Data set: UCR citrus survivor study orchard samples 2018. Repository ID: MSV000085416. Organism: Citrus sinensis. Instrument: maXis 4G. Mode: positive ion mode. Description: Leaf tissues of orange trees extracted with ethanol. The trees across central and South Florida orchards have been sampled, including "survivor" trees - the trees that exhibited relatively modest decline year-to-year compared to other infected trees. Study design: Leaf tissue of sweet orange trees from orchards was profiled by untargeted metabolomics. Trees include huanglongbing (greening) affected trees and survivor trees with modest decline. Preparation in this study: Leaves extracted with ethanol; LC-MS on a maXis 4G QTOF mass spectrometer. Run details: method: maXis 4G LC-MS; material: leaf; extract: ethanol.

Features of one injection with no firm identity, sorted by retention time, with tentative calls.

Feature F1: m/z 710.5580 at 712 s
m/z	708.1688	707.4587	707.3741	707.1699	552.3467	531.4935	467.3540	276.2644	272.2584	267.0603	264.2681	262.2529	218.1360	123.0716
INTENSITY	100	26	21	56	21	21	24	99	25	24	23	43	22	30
Tentative composition C41H76NO8+.

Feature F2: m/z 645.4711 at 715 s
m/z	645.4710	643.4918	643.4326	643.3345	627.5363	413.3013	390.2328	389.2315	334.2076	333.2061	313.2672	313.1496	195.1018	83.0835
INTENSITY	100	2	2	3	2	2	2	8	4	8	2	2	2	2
Tentative composition C37H66NaO7+.

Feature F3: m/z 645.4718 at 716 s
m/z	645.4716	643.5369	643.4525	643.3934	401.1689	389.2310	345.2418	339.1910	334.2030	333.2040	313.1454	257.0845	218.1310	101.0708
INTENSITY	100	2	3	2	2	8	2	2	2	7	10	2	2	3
Tentative composition C37H66NaO7+. A better scan would help confirm this.

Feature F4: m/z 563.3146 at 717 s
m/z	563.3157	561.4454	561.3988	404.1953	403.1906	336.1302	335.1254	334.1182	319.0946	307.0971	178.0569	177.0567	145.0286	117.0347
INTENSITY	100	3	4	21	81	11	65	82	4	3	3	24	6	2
Tentative formulas, best first: C30H47N2O6S+ (82% of fragment height). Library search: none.

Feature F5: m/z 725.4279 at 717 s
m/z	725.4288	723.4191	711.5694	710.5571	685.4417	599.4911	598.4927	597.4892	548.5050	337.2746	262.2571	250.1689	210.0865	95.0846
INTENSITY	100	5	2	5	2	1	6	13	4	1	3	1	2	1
Tentative composition C42H61O10+. A better scan would help confirm this.

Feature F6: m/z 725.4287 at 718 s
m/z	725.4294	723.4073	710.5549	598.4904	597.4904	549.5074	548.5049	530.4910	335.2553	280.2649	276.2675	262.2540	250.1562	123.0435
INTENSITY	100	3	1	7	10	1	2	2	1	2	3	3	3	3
Tentative composition C42H61O10+. A better scan would help confirm this.

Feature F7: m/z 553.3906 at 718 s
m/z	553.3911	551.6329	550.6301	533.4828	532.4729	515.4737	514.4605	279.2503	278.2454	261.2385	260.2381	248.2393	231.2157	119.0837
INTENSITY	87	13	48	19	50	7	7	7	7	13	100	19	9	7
No confident formula. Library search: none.

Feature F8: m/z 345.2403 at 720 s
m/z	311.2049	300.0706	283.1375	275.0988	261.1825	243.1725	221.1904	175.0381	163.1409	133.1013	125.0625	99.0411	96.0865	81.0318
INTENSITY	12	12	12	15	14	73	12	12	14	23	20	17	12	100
Tentative composition C20H34NaO3+.
Assigned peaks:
- 261.1825 C15H26NaO2+
- 243.1725 C15H24NaO+
- 221.1904 C15H25O+
- 133.1013 C10H13+
- 99.0411 C3H8NaO2+
- 81.0318 C3H6NaO+

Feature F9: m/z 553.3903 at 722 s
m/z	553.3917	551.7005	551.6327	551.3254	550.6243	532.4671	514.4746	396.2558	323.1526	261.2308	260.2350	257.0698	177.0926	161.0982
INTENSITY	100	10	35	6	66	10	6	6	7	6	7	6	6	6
No confident formula. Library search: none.

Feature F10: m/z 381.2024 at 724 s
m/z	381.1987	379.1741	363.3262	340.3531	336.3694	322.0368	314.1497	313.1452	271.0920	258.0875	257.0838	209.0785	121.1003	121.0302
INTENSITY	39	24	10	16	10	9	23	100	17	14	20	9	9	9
Tentative composition C22H30NaO4+. A better scan would help confirm this.

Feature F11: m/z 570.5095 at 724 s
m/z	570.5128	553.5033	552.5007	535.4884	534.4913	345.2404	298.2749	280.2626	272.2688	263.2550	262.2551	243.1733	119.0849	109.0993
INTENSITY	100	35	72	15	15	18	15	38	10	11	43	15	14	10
The ion is C34H68NO5+. A better scan would help confirm this.

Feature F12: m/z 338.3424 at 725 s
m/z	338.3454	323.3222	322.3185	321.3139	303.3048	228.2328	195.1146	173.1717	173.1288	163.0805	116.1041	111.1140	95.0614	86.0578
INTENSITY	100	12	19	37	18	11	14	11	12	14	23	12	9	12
Precursor loses H2O + NH3 to 303.3048. No confident formula. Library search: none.

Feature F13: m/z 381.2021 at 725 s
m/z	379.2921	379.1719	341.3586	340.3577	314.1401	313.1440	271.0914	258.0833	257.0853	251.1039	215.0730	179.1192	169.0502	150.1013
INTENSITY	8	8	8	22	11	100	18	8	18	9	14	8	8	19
Tentative composition C22H30NaO4+. A better scan would help confirm this.

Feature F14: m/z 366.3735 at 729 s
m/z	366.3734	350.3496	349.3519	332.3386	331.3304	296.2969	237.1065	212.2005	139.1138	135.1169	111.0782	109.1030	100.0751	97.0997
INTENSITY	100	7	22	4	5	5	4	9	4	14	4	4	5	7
Tentative composition C24H48NO+.

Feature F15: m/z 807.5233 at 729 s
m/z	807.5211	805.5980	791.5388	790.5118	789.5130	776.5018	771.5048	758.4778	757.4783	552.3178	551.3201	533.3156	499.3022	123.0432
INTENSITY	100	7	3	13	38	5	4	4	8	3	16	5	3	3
Precursor loses H2O to 789.5130, 2 H2O to 771.5048. No confident formula. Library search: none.

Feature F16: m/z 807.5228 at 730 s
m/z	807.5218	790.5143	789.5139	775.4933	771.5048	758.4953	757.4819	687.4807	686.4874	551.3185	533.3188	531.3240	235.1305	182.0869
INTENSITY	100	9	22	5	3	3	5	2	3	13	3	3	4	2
Precursor loses H2O to 789.5139, CH4O to 775.4933. No confident formula. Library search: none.

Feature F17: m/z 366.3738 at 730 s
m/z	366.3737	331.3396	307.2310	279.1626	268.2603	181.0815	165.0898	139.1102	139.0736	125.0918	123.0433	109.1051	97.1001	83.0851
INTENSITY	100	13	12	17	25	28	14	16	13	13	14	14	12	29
Tentative composition C24H48NO+. Much of the strong signal is not assigned to this ion.

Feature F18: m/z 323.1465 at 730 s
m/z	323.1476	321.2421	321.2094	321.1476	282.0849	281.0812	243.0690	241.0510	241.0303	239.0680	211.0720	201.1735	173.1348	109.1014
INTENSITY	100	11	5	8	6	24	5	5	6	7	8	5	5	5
Tentative composition C15H24NaO6+. This spectrum alone may not be enough to confirm it.

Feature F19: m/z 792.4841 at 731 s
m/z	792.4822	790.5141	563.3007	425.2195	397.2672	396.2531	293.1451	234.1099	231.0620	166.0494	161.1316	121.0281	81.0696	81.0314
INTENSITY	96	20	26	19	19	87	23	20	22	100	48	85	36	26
Low-mass fragments fit 81.0696 C6H9+. No confident formula. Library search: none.

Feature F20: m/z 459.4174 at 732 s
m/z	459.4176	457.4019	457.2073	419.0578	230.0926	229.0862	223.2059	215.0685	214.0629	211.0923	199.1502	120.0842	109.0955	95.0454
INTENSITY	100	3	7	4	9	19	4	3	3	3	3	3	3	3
No confident formula. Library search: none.

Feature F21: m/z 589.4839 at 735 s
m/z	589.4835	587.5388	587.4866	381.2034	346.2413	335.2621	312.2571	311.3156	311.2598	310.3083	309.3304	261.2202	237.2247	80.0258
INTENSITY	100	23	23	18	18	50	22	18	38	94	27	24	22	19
Tentative composition C37H65O5+. Much of the strong signal is not assigned to this ion.

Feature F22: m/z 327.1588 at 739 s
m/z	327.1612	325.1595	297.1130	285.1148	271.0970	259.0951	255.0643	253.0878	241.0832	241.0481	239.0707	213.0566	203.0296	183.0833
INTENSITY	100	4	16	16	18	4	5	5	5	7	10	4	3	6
The ion is C20H23O4+. A better scan would help confirm this.

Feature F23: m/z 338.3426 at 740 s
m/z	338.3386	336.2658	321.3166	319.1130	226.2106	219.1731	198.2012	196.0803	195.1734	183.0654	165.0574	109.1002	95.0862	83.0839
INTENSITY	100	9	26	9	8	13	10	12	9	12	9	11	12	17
Precursor loses NH3 to 321.3166. Low-mass fragments fit 95.0862 C7H11+. No confident formula. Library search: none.

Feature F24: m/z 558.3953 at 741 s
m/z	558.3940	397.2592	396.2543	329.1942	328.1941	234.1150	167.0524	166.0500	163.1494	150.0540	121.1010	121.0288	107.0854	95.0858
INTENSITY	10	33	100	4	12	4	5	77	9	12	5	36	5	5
Low-mass fragments fit 121.1010 C9H13+, 107.0854 C8H11+, 95.0858 C7H11+. No confident formula. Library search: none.

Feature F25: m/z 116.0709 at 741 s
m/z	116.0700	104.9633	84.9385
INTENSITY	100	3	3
The ion is C5H10NO2+. A better scan would help confirm this.

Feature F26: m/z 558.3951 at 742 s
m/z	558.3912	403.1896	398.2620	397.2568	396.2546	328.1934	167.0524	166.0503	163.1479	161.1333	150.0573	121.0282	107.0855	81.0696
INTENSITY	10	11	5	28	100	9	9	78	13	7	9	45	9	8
Low-mass fragments fit 163.1479 C12H19+, 161.1333 C12H17+, 107.0855 C8H11+, 81.0696 C6H9+. No confident formula. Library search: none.

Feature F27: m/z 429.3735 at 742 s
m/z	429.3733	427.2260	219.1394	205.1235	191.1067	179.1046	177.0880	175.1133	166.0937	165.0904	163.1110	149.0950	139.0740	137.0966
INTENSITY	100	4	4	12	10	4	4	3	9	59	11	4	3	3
The ion is C29H49O2+. Class: Prenol lipids. A better scan would help confirm this.
Candidates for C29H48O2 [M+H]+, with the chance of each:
- Cc1c(C)c2c(c(C)c1O)C=CC(C)(CCCC(C)CCCC(C)CCCC(C)C)O2 0.24
- C=C(C)C(CCC(C)CCCC(C)C)CCC1(C)CCc2c(C)c(O)c(C)c(C)c2O1 0.04
- something else 0.72
Assigned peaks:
- 429.3733 C29H49O2+ (precursor)
- 191.1067 C12H15O2+
- 165.0904 C10H13O2+
- 163.1110 C11H15O+
- 137.0966 C9H13O+

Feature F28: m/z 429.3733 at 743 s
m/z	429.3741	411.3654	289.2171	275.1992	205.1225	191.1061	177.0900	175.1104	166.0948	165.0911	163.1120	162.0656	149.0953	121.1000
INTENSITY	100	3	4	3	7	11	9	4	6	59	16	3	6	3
Likely formula C29H48O2 ([M+H]+, ion C29H49O2+). Class: Prenol lipids.
Candidates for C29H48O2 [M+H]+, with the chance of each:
- C=C(C)CCCC(C)CCCC(C)CCCC1(C)CCc2c(C)c(O)c(C)c(C)c2O1 0.30
- C=C(C)C(CCC(C)CCCC(C)C)CCC1(C)CCc2c(C)c(O)c(C)c(C)c2O1 0.03
- something else 0.67
Assigned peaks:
- 429.3741 C29H49O2+ (precursor)
- 289.2171 C19H29O2+
- 275.1992 C18H27O2+
- 205.1225 C13H17O2+
- 191.1061 C12H15O2+
- 165.0911 C10H13O2+
- 163.1120 C11H15O+
- 149.0953 C10H13O+

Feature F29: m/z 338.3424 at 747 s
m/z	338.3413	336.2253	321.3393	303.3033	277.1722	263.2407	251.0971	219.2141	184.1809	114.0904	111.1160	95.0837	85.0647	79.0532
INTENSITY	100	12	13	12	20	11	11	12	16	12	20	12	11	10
The ion is C22H44NO+. A better scan would help confirm this.
